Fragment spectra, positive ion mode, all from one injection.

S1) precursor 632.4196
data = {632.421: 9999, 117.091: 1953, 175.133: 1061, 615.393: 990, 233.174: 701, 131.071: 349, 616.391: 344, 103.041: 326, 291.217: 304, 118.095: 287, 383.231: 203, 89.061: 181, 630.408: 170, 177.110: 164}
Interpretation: Mass differences fit NH3 to 615.393. By mass alone: 89.061 C4H9O2+. Eluted at 268 s.

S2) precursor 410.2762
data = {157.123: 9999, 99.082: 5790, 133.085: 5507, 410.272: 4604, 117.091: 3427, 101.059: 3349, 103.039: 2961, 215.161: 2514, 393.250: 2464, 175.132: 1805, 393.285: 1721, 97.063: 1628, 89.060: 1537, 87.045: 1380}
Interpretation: Mass differences fit NH3 to 393.250. By mass alone: 157.123 C9H17O2+, 103.039 C4H7O3+, 89.060 C4H9O2+, 87.045 C4H7O2+. Commonly read as 89.060 (polyethylene glycol unit), though other structures fit. Eluted at 278 s.

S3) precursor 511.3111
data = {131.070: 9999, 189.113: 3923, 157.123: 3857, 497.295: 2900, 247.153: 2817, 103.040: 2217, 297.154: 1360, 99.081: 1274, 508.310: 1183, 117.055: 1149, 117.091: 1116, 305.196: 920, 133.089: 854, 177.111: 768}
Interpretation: C24H47O11+; most likely C24H46O11 as [M+H]+. No structure assigned. Eluted at 264 s.
Fragment ions: 99.081 C6H11O+; 117.055 C5H9O3+; 117.091 C6H13O2+; 131.070 C6H11O3+; 157.123 C9H17O2+; 177.111 C8H17O4+; 189.113 C9H17O4+; 247.153 C12H23O5+; 297.154 C12H25O8+; 305.196 C15H29O6+; 497.295 C23H45O11+ (loss of CH2)

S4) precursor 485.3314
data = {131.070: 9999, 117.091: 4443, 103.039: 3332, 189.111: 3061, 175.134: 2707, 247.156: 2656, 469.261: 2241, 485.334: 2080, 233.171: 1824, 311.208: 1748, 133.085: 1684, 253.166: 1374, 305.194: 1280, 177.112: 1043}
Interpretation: By mass alone: 117.091 C6H13O2+, 103.039 C4H7O3+. Eluted at 228 s.

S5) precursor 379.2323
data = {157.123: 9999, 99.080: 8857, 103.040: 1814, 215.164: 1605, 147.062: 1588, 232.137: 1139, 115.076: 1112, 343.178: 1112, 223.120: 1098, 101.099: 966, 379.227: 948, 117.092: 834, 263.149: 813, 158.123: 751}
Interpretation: C18H35O8+; most likely C18H34O8 as [M+H]+. No structure assigned. Eluted at 251 s.
Fragment ions: 99.080 C6H11O+; 115.076 C6H11O2+; 117.092 C6H13O2+; 157.123 C9H17O2+; 215.164 C12H23O3+; 263.149 C12H23O6+

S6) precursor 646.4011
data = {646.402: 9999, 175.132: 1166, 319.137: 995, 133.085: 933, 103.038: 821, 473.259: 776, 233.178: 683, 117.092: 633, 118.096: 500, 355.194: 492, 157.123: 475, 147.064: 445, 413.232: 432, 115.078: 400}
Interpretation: By mass alone: 117.092 C6H13O2+, 103.038 C4H7O3+. Eluted at 255 s.

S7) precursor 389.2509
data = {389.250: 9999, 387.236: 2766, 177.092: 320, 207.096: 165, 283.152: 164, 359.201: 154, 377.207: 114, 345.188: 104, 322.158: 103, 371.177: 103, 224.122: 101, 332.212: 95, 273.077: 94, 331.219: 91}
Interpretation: Ion formula probably C20H37O7+. Possibly formed in the source. Eluted at 243 s.

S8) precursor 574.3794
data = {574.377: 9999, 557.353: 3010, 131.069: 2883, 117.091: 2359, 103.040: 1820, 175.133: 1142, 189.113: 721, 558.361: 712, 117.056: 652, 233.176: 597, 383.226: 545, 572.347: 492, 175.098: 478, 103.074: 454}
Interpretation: Mass differences fit NH3 to 557.353. Eluted at 253 s.

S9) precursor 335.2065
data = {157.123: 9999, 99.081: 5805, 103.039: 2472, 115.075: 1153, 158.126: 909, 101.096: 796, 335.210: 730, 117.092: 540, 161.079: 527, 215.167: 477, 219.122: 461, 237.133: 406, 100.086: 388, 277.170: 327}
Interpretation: C16H31O7+; most likely C16H30O7 as [M+H]+. No structure assigned. Eluted at 245 s.
Fragment ions: 99.081 C6H11O+; 101.096 C6H13O+; 103.039 C4H7O3+; 115.075 C6H11O2+; 157.123 C9H17O2+; 219.122 C10H19O5+; 237.133 C10H21O6+ (loss of C6H10O)

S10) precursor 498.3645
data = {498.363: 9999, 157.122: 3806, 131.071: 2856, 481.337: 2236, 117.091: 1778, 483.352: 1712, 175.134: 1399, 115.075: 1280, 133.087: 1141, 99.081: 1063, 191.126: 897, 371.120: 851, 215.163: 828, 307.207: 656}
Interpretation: Mass differences fit NH3 to 481.337. By mass alone: 99.081 C6H11O+. Eluted at 289 s.

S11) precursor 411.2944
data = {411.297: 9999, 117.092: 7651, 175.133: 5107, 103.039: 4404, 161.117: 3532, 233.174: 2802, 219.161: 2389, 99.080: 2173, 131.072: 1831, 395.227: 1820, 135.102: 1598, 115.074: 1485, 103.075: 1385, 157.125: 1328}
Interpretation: C20H43O8+; most likely C20H42O8 as [M+H]+. No structure assigned. Eluted at 233 s.
Fragment ions: 99.080 C6H11O+; 103.039 C4H7O3+; 103.075 C5H11O2+; 115.074 C6H11O2+; 117.092 C6H13O2+; 135.102 C6H15O3+; 161.117 C8H17O3+; 175.133 C9H19O3+; 233.174 C12H25O4+; 411.297 precursor

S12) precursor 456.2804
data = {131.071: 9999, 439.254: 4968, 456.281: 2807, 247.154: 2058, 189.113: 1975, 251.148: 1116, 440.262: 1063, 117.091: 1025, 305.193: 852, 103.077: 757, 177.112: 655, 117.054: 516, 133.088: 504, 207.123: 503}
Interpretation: Mass differences fit NH3 to 439.254. Candidate ion formulas, none certain: C20H42NO10+ (89% of fragment height). The first would be C20H38O10 as [M+NH4]+. If C20H42NO10+: fragments: 439.254 C20H39O10+, 305.193 C15H29O6+, 251.148 C11H23O6+, 247.154 C12H23O5+, 207.123 C9H19O5+, 189.113 C9H17O4+, 177.112 C8H17O4+, 131.071 C6H11O3+, 117.091 C6H13O2+, 117.054 C5H9O3+. Eluted at 244 s.

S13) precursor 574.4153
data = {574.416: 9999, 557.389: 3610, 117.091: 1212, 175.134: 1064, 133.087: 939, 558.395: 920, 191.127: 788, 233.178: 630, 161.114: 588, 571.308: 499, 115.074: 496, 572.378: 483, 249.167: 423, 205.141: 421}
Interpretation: Ion formula probably C27H60NO11+. This spectrum alone may not be enough to confirm it. Eluted at 259 s.
Fragment ions: 115.074 C6H11O2+; 117.091 C6H13O2+; 133.087 C6H13O3+; 175.134 C9H19O3+; 191.127 C9H19O4+; 233.178 C15H23NO+•; 557.389 C27H57O11+ (loss of NH3); 574.416 precursor
Ranked candidates for C27H56O11 [M+NH4]+: 0.12 CCCCCCCOCCOCCOCCOCCOCCOCCOCCOCCOCCOCCO; 0.03 CCCCCCOCCOCCOCCOCCOCCOCCOCCOCCOCCOCCOC; 0.85 not listed

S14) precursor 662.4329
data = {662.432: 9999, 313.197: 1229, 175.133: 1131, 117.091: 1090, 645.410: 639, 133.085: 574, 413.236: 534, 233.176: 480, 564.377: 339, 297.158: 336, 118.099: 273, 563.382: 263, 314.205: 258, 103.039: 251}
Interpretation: Ion formula probably C30H64NO14+. Another ion of the same compound would help confirm this. Eluted at 256 s.
Fragment ions: 103.039 C4H7O3+; 117.091 C6H13O2+; 133.085 C6H13O3+; 175.133 C9H19O3+; 233.176 C15H23NO+•; 297.158 C15H23NO5+•; 314.205 C24H26+•; 413.236 C18H37O10+; 563.382 C29H55O10+ (loss of CH9NO4); 564.377 C28H54NO10+ (loss of C2H10O4); 662.432 precursor

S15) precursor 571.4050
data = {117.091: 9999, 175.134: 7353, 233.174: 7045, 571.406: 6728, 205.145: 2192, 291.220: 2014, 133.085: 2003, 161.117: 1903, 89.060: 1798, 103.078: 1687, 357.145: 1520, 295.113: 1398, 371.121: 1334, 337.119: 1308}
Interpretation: C28H59O11+; most likely C28H58O11 as [M+H]+. No structure assigned. Eluted at 276 s.
Fragment ions: 89.060 C4H9O2+; 117.091 C6H13O2+; 133.085 C6H13O3+; 161.117 C8H17O3+; 175.134 C9H19O3+; 233.174 C12H25O4+; 571.406 precursor

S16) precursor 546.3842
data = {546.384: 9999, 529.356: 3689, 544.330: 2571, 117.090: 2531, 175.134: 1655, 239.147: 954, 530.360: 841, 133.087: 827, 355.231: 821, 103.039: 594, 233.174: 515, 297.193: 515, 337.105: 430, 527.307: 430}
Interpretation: Mass differences fit NH3 to 529.356. By mass alone: 103.039 C4H7O3+. Eluted at 233 s.

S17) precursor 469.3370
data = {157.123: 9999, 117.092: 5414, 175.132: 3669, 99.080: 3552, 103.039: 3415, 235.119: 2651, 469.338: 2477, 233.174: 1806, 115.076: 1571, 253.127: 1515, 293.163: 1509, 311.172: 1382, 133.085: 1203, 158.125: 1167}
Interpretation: C23H49O9+; most likely C23H48O9 as [M+H]+. No structure assigned. Eluted at 257 s.
Fragment ions: 99.080 C6H11O+; 103.039 C4H7O3+; 115.076 C6H11O2+; 117.092 C6H13O2+; 133.085 C6H13O3+; 157.123 C9H17O2+; 175.132 C9H19O3+; 233.174 C12H25O4+; 235.119 C10H19O6+; 253.127 C10H21O7+; 311.172 C13H27O8+; 469.338 precursor

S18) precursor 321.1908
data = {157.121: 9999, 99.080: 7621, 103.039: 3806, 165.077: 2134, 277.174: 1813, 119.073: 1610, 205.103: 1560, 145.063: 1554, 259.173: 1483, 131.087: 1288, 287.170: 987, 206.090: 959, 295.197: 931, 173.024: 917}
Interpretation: By mass alone: 131.087 C10H11+, 103.039 C4H7O3+. Candidate ion formulas, none certain: C15H29O7+ (47% of fragment height). Eluted at 224 s.

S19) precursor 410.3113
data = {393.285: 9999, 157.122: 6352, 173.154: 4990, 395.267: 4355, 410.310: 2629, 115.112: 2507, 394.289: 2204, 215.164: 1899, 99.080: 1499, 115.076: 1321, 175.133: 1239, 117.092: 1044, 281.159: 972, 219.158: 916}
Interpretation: C20H44NO7+; most likely C20H40O7 as [M+NH4]+. No structure assigned. Eluted at 287 s.
Fragment ions: 99.080 C6H11O+; 115.076 C6H11O2+; 115.112 C7H15O+; 117.092 C6H13O2+; 157.122 C9H17O2+; 173.154 C10H21O2+; 175.133 C9H19O3+; 215.164 C12H23O3+; 219.158 C11H23O4+; 281.159 C12H25O7+; 393.285 C20H41O7+ (loss of NH3); 410.310 precursor

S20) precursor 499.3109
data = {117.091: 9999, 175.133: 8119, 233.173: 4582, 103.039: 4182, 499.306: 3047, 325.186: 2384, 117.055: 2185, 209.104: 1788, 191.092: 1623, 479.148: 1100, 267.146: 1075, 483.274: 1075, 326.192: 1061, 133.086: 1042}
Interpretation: C23H47O11+; most likely C23H46O11 as [M+H]+. No structure assigned. Eluted at 233 s.
Fragment ions: 103.039 C4H7O3+; 117.055 C5H9O3+; 117.091 C6H13O2+; 133.086 C6H13O3+; 175.133 C9H19O3+; 191.092 C8H15O5+; 233.173 C12H25O4+; 325.186 C14H29O8+; 499.306 precursor

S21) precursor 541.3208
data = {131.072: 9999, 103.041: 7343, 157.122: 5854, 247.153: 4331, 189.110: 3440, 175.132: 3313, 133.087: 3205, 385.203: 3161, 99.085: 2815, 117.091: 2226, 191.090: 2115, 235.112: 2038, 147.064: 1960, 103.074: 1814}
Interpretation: C25H49O12+; most likely C25H48O12 as [M+H]+. No structure assigned. Eluted at 249 s.

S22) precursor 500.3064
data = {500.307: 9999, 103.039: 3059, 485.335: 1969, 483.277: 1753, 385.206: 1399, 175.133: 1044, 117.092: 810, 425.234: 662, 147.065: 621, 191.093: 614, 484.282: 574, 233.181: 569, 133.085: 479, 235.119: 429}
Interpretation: Ion formula probably C22H46NO11+. Another ion of the same compound would help confirm this. Eluted at 227 s.
Fragment ions: 103.039 C4H7O3+; 117.092 C6H13O2+; 133.085 C6H13O3+; 147.065 C6H11O4+; 175.133 C9H19O3+; 191.093 C11H13NO2+•; 235.119 C10H19O6+; 385.206 C16H33O10+; 483.277 C22H43O11+ (loss of NH3); 500.307 precursor

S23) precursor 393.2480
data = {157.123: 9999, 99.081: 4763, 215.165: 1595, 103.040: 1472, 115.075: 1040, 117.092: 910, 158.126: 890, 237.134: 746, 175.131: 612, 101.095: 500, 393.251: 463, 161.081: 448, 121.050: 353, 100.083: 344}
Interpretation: C19H37O8+; most likely C19H36O8 as [M+H]+. No structure assigned. Eluted at 270 s.
Fragment ions: 99.081 C6H11O+; 101.095 C6H13O+; 103.040 C4H7O3+; 115.075 C6H11O2+; 117.092 C6H13O2+; 157.123 C9H17O2+; 161.081 C7H13O4+; 215.165 C12H23O3+; 237.134 C10H21O6+; 393.251 precursor

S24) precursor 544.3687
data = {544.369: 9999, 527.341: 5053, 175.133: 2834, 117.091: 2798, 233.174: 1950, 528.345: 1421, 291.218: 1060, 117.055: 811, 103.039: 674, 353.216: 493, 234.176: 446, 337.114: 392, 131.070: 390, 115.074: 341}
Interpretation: Mass differences fit NH3 to 527.341. By mass alone: 117.055 C5H9O3+, 103.039 C4H7O3+. Eluted at 263 s.

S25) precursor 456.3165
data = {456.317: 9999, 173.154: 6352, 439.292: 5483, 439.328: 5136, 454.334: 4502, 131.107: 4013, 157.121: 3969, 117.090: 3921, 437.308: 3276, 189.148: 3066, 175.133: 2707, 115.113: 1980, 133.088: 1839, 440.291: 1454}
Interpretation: Mass differences fit NH3 to 439.292. By mass alone: 115.113 C7H15O+. Eluted at 290 s.

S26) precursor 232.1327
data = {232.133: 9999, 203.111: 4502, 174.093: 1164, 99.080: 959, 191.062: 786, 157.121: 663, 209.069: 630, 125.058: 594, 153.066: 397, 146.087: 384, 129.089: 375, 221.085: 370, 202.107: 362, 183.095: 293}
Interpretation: Ion formula probably C14H18NO2+. Eluted at 254 s.

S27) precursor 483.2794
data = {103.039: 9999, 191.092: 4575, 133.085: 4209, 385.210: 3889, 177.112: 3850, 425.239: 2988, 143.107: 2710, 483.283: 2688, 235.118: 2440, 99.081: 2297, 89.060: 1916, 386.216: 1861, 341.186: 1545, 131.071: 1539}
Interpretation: C22H43O11+; most likely C22H42O11 as [M+H]+. No structure assigned. Eluted at 226 s.
Fragment ions: 89.060 C4H9O2+; 99.081 C6H11O+; 103.039 C4H7O3+; 133.085 C6H13O3+; 143.107 C8H15O2+; 177.112 C8H17O4+; 191.092 C8H15O5+; 235.118 C10H19O6+; 425.239 C19H37O10+ (loss of C3H6O); 483.283 precursor

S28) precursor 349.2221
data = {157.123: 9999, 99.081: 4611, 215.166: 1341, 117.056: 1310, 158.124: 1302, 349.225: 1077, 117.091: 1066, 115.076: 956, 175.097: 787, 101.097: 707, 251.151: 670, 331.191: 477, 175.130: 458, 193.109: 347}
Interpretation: Ion formula probably C17H33O7+. Eluted at 270 s.
Fragment ions: 99.081 C6H11O+; 101.097 C6H13O+; 115.076 C6H11O2+; 117.056 C5H9O3+; 117.091 C6H13O2+; 157.123 C9H17O2+; 175.097 C8H15O4+; 349.225 precursor

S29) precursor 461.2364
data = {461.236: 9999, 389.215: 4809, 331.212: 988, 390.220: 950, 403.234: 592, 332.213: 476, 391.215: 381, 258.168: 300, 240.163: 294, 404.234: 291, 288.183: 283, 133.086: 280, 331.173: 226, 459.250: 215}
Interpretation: Ion formula probably C20H38NaO10+. Eluted at 246 s.
Fragment ions: 133.086 C6H13O3+; 331.212 C17H31O6+; 403.234 C20H35O8+ (loss of H3NaO2); 461.236 precursor
Ranked candidates for C20H38O10 [M+Na]+: 0.47 C=CCOCCOCCOCCOCCOCCOCCOCCOCCC(=O)O; 0.53 not listed

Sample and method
MS platform: maXis
Run type: blank
Data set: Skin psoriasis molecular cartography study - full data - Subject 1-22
Tags: Skin, Psoriasis
